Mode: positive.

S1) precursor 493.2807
84.081; 217 C5H10N+
98.096; 414 C6H12N+
100.076; 284 C5H10NO+
112.112; 156 C7H14N+
155.118; 323 C8H15N2O+
169.134; 167 C9H17N2O+
214.191; 140 C11H24N3O+
251.070; 411 C16H11O3+
265.086; 282 C17H13O3+
493.281; 999 C28H37N4O4+ (precursor)
Assignment: [M+H]+ of C28H36N4O4; a weak lead is O=C1C2c3cc(ccc3OC2c2ccc(O)cc2)C2CC(O)=NCCCN1CCCCNCCCN2 or something close to it. Retention 151 s.
Ranked candidates for C28H36N4O4 [M+H]+: O=C1C2c3cc(ccc3OC2c2ccc(O)cc2)C2CC(O)=NCCCN1CCCCNCCCN2 (0.26); O=C1CC2NCCCNCCCCN(CCCN1)C(=O)C=Cc1ccc(O)c(c1)Oc1ccc2cc1 (0.17); O=C1CC2NCCCCNCCCN(CCCN1)C(=O)C1c3cc2ccc3OC1c1ccc(O)cc1 (0.05); O=C1CC2NCCCNCCCCN(CCCN1)C(=O)C1c3c(cccc32)OC1c1ccc(O)cc1 (0.04); something else (0.48)

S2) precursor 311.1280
183.080; 42 C13H11O+
199.075; 36
211.075; 999 C14H11O2+
225.091; 107 C15H13O2+ loss of C4H6O2
251.091; 65
252.095; 374
253.086; 205 C16H13O3+ loss of C3H6O
269.118; 37
275.107; 60 C19H15O2+ loss of 2 H2O
293.116; 43
Assignment: Ion C19H19O4+, likely [M+H]+ of C19H18O4; structure open. This scan alone may not settle the call. Retention 151 s.
Ranked candidates for C19H18O4 [M+H]+: O=C1CCc2ccc(O)c(c2)-c2cc(ccc2O)CCC(=O)C1 (in silico) (0.09); O=C1C=CC(O)Cc2ccc(O)c(c2)-c2cc(ccc2O)CC1 (0.05); something else (0.86)

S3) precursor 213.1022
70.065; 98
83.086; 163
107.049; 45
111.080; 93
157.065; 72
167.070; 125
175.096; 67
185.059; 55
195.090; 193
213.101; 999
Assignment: Tentative composition C13H13N2O+. Retention 152 s.

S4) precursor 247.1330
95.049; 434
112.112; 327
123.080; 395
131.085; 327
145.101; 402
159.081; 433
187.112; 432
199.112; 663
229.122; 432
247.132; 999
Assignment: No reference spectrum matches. Formula: undetermined. Neutral losses: H2O to 229.122, C2H4O2 to 187.112. Fragments with one fitting formula: 145.101 C11H13+, 131.085 C10H11+, 123.080 C8H11O+, 112.112 C7H14N+, 95.049 C6H7O+. Retention 155 s.

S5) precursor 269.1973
70.065; 999 C4H8N+
81.070; 17
109.065; 29
112.087; 670 C5H10N3+
123.080; 23
145.100; 14
211.076; 15
211.096; 29
221.118; 16
269.198; 163 C13H25N4O2+ (precursor)
Assignment: Tentative composition C13H25N4O2+. Retention 156 s.

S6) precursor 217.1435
55.055; 650 C4H7+
57.034; 244 C3H5O+
69.070; 168 C5H9+
79.054; 379 C6H7+
81.070; 190 C6H9+
83.086; 327 C6H11+
97.101; 999 C7H13+
107.086; 368 C8H11+
125.096; 541 C8H13O+ loss of C3H8O3
217.143; 744 C11H21O4+ (precursor)
Assignment: Tentatively the lipid MG 8:0;O (C11H22O5, [M+H-H2O]+). Retention 156 s.

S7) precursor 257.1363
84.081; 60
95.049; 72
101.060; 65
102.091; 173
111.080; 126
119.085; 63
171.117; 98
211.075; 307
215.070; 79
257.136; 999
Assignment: Tentative composition C16H18NO2+. The selected precursor is its M+1 isotope peak. Retention 157 s.

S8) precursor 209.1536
71.049; 202 C4H7O+
99.044; 250 C5H7O2+
109.065; 202 C7H9O+
123.080; 238 C8H11O+ loss of C5H10O
124.076; 999
133.101; 196 C10H13+ loss of C3H8O2
149.060; 490
151.112; 357 C10H15O+ loss of C3H6O
191.143; 226 C13H19O+ loss of H2O
209.154; 375 C13H21O2+ (precursor)
Assignment: Ion C13H21O2+, likely [M+H]+ of C13H20O2; structure open. Retention 158 s.
Ranked candidates for C13H20O2 [M+H]+: CC(=O)C=CC12OC1(C)CCCC2(C)C (0.11); something else (0.89)

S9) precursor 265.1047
89.060; 108 C4H9O2+
91.054; 435 C7H7+
117.033; 53 C8H5O+
119.049; 999 C8H7O+
120.057; 754 C8H8O+•
145.028; 82 C9H5O2+
146.036; 223 C9H6O2+•
205.122; 58
247.132; 73
265.105; 694 C12H18NaO5+ (precursor)
Assignment: Tentative composition C12H18NaO5+. This scan alone may not settle the call. Retention 158 s.

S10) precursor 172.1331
56.050; 367 C3H6N+
70.065; 278 C4H8N+
71.049; 288 C4H7O+
88.047; 589
105.034; 761
105.044; 269
109.101; 436 C8H13+ loss of CH5NO2
123.055; 515
154.123; 999 C9H16NO+ loss of H2O
172.133; 283 C9H18NO2+ (precursor)
Assignment: Ion C9H18NO2+, likely [M+H]+ of C9H17NO2; structure open. Retention 159 s.
Ranked candidates for C9H17NO2 [M+H]+: gabapentin, NCC1(CC(=O)O)CCCCC1 (0.36); 3-(aminomethyl)-6-methylhept-4-enoic acid, CC(C)C=CC(CN)CC(=O)O (0.04); something else (0.60)

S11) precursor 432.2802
73.065; 15
87.044; 53 C4H7O2+
89.060; 999 C4H9O2+ (*CCOCCO)
107.070; 14
131.070; 16
133.086; 653 C6H13O3+ (*CCOCCOCCO)
177.112; 160 C8H17O4+ (*CCOCCOCCOCCO)
221.139; 23
371.229; 13
415.254; 122 C18H39O10+ loss of NH3
Assignment: [M+NH4]+ of C18H38O10, probably Nonaethylene glycol, OCCOCCOCCOCCOCCOCCOCCOCCOCCO. Class: Organooxygen compounds. Retention 159 s.
Ranked candidates for C18H38O10 [M+NH4]+: Nonaethylene glycol, OCCOCCOCCOCCOCCOCCOCCOCCOCCO (0.88); something else (0.12)

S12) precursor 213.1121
55.055; 108 C4H7+
83.086; 546 C6H11+
93.070; 92 C7H9+
107.049; 98 C7H7O+
111.080; 291 C7H11O+
157.086; 196 C8H13O3+ loss of C3H4O
167.070; 213 C9H11O3+ loss of C2H6O
175.097; 321 C8H15O4+ loss of C3H2
195.091; 999
213.111; 811 C11H17O4+ (precursor)
Assignment: Ion formula C11H17O4+; adduct and structure open. Retention 162 s.
Ranked candidates: 8-oxo-8-prop-2-ynoxyoctanoic acid, C#CCOC(=O)CCCCCCC(=O)O as [M+H]+ (0.26); 8-(oxiran-2-ylmethoxy)-8-oxooctanoic acid, O=C(O)CCCCCCC(=O)OCC1CO1 as [M+H-H2O]+ (0.12); something else (0.62)

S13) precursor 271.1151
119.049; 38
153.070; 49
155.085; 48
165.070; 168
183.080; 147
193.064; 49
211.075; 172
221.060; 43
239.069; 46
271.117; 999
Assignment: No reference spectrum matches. Formula: undetermined. Fragments with one fitting formula: 155.085 C12H11+, 153.070 C12H9+. Retention 163 s.

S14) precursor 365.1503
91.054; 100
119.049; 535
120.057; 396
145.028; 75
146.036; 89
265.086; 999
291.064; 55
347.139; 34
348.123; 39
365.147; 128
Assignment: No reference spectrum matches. Ranked ion formulas (unconfirmed): C21H21N2O4+, score 0.46. Fragments with one fitting formula: 91.054 C7H7+. Retention 163 s.

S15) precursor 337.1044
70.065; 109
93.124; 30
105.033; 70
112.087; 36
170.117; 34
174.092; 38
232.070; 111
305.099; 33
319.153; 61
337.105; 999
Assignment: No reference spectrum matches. Formula: undetermined. Fragments with one fitting formula: 112.087 C5H10N3+, 70.065 C4H8N+. Retention 168 s.

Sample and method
Source given for the study: environmental samples
MS platform: Q Exactive
Method: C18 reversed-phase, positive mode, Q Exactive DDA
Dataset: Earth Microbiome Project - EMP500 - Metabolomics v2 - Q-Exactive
